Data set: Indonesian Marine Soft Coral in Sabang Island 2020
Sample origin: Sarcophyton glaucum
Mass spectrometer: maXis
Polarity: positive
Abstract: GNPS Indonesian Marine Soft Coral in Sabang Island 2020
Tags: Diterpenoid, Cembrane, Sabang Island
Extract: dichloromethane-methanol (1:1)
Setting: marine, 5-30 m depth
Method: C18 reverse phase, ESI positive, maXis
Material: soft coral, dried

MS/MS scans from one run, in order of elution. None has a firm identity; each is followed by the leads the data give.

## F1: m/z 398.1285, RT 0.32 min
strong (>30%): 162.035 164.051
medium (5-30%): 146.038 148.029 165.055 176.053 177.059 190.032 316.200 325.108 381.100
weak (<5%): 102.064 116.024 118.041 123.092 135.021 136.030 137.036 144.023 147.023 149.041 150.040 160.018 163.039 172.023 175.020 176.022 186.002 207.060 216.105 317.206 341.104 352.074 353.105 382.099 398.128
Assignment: Unassigned.

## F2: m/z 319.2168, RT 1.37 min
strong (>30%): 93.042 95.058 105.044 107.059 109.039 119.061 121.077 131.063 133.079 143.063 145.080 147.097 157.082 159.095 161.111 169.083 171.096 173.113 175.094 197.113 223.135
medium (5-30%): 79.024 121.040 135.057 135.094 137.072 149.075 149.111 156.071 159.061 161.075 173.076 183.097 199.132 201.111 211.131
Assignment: Low-mass fragments fit 119.061 C7H7N2+, 109.039 C5H5N2O+.

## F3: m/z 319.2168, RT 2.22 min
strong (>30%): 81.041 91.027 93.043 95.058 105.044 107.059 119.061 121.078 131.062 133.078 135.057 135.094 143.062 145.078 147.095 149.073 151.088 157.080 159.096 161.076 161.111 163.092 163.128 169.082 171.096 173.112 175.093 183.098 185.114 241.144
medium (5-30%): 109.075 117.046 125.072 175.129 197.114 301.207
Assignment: Low-mass fragments fit 119.061 C7H7N2+.

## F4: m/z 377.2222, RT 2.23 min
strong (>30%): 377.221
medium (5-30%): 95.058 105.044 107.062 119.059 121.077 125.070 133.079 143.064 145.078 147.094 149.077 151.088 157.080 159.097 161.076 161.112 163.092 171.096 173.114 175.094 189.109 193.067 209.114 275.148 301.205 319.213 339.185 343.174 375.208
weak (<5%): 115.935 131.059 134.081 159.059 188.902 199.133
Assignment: No confident match or formula.

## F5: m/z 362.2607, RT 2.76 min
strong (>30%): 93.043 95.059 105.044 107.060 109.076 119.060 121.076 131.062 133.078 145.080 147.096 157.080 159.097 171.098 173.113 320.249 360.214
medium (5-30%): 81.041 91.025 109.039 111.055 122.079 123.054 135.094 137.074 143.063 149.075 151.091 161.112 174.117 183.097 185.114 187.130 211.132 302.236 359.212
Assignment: Losses from the precursor: C2H2O to 320.249. Low-mass fragments fit 119.060 C7H7N2+, 109.076 C6H9N2+, 109.039 C5H5N2O+, 107.060 C6H7N2+.

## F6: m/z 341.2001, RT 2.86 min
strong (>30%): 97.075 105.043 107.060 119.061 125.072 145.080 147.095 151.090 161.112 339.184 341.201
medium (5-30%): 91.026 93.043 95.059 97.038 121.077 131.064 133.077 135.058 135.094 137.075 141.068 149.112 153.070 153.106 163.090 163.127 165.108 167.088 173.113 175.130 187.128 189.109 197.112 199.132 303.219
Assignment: Low-mass fragments fit 119.061 C7H7N2+, 107.060 C6H7N2+.

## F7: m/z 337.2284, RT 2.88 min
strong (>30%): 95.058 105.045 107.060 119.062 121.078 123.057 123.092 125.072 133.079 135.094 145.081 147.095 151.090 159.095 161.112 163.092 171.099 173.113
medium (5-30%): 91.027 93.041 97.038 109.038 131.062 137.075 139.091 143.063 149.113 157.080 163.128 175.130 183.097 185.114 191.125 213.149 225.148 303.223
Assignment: Low-mass fragments fit 123.092 C7H11N2+, 107.060 C6H7N2+, 105.045 C6H5N2+.

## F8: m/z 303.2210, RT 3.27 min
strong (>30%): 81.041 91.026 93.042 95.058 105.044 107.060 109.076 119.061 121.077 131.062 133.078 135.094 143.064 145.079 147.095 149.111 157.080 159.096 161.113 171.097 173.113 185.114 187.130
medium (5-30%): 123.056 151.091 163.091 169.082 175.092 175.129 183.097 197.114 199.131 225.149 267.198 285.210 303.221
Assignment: Losses from the precursor: H2O to 285.210.

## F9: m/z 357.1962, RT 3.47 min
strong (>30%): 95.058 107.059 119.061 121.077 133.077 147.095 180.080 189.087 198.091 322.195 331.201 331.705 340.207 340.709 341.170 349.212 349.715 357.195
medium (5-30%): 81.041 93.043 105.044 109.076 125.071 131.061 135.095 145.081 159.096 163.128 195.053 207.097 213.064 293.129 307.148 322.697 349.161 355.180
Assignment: Low-mass fragments fit 125.071 C6H9N2O+, 109.076 C6H9N2+.

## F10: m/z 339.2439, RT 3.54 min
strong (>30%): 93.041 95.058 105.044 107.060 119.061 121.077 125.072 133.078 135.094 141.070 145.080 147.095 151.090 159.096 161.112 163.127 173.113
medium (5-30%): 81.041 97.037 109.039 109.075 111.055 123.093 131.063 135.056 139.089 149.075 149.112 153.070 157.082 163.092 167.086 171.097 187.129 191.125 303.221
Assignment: Losses from the precursor: 2 H2O to 303.221. Low-mass fragments fit 153.070 C12H9+, 141.070 C11H9+, 119.061 C7H7N2+, 109.039 C5H5N2O+, 107.060 C6H7N2+.

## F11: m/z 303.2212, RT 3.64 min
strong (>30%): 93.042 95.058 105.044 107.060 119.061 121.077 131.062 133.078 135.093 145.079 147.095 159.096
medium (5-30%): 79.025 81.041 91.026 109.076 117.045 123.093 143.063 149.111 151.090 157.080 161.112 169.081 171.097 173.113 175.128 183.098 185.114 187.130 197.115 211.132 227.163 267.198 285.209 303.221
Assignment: Losses from the precursor: H2O to 285.209, 2 H2O to 267.198.

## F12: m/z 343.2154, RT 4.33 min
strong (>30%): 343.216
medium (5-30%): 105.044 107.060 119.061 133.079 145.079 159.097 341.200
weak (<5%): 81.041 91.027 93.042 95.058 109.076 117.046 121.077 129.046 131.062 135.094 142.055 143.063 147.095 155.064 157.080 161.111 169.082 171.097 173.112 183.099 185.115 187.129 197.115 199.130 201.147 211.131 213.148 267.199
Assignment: Low-mass fragments fit 119.061 C7H7N2+, 109.076 C6H9N2+, 107.060 C6H7N2+.

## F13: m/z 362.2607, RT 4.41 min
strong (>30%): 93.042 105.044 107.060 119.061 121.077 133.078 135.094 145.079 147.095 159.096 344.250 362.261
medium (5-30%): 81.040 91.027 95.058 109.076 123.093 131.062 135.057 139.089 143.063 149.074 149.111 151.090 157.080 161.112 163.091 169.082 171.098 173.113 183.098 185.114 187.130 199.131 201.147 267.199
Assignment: Losses from the precursor: H2O to 344.250. Low-mass fragments fit 109.076 C6H9N2+, 107.060 C6H7N2+.

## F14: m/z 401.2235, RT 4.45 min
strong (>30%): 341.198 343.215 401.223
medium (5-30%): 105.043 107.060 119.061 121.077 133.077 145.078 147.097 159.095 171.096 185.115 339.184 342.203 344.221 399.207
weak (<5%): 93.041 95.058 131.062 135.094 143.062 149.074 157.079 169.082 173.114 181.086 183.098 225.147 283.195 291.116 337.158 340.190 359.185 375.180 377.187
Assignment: Low-mass fragments fit 119.061 C7H7N2+, 107.060 C6H7N2+.

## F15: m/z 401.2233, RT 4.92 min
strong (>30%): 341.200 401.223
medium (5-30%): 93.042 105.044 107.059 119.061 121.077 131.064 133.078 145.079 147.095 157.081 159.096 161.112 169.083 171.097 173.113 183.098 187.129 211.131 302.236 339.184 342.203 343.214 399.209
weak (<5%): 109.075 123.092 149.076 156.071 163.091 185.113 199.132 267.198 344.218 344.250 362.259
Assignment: Low-mass fragments fit 119.061 C7H7N2+.
